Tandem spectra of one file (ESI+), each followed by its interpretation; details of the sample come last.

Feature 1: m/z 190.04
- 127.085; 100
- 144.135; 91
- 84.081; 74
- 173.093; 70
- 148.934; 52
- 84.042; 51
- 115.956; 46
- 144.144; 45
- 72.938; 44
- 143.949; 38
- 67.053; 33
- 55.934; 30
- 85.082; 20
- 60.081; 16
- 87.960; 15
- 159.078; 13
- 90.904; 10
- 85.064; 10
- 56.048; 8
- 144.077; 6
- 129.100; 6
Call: Reads as inorganic or metal-containing ion. This scan alone may not settle the call. Retention time: 76 s.

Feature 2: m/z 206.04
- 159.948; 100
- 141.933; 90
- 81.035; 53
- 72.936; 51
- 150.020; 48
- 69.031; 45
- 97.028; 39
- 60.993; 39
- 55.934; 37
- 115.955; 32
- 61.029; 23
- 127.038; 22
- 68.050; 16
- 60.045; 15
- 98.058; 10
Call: Reads as inorganic or metal-containing ion. This scan alone may not settle the call. Retention time: 76 s.

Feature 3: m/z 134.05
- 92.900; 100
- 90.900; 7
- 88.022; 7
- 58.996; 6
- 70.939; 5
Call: Reads as inorganic or metal-containing ion. This scan alone may not settle the call. Retention time: 76 s.

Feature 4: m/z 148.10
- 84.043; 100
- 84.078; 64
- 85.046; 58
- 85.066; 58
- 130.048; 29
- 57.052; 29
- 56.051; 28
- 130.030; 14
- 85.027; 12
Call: Reads as inorganic or metal-containing ion. This scan alone may not settle the call. Retention time: 76 s.

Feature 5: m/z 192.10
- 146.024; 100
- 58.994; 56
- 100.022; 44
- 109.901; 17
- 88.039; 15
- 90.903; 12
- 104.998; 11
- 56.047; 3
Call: Reads as inorganic or metal-containing ion. This scan alone may not settle the call. Retention time: 76 s.

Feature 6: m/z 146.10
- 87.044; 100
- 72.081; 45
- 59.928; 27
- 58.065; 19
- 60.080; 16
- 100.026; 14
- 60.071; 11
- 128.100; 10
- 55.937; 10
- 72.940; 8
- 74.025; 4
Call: Reads as inorganic or metal-containing ion. This scan alone may not settle the call. Retention time: 76 s.

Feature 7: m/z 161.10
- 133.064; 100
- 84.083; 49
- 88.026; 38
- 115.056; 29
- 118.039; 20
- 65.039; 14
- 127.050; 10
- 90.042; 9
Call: Reads as inorganic or metal-containing ion. This scan alone may not settle the call. Retention time: 76 s.

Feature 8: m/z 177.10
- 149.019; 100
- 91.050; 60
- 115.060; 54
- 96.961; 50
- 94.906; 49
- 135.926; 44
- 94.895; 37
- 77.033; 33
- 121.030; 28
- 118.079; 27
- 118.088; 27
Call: Reads as inorganic or metal-containing ion. This scan alone may not settle the call. Retention time: 77 s.

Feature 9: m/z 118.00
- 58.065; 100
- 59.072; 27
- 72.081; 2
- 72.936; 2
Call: Reads as inorganic or metal-containing ion. This scan alone may not settle the call. Retention time: 77 s.

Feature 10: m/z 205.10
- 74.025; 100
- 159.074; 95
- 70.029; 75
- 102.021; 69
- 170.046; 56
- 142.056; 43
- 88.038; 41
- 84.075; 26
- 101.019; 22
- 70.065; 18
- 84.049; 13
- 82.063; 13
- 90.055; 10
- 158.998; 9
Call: Reads as inorganic or metal-containing ion. This scan alone may not settle the call. Retention time: 77 s.

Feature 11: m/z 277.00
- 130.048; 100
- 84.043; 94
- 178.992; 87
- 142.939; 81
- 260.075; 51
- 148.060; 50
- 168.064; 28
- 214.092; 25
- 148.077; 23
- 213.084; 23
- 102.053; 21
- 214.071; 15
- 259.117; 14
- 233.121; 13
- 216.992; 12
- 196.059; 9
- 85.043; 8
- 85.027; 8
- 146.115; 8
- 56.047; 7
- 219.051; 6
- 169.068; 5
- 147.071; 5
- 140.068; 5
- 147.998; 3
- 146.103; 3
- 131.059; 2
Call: Reads as inorganic or metal-containing ion. This scan alone may not settle the call. Retention time: 77 s.

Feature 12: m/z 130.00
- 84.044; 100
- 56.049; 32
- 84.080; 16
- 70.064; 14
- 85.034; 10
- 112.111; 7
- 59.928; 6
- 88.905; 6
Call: Reads as inorganic or metal-containing ion. This scan alone may not settle the call. Retention time: 77 s.

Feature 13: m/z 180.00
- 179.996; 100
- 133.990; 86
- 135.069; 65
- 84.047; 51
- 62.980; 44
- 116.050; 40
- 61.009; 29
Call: Reads as inorganic or metal-containing ion. This scan alone may not settle the call. Retention time: 77 s.

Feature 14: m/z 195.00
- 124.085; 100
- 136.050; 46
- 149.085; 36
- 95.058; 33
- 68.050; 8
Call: Formula: undetermined. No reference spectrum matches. Retention time: 77 s.

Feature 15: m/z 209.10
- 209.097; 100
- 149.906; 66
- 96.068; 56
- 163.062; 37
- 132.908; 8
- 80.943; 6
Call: Reads as inorganic or metal-containing ion. This scan alone may not settle the call. Retention time: 77 s.

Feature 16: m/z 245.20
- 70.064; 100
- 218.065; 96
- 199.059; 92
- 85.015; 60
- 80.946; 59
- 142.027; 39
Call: Reads as inorganic or metal-containing ion. This scan alone may not settle the call. Retention time: 77 s.

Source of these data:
Sample origin: Mus musculus
MS platform: ABI Sciex 5600 TripleTOF
Run details: genotype: Ahr knockout (Ahr-/-); treatment: none (chow diet); material: serum; chromatography: Reversed phase; ACQUITY UPLC BEH C18 (100 x 2.1mm,1.7um)
Study: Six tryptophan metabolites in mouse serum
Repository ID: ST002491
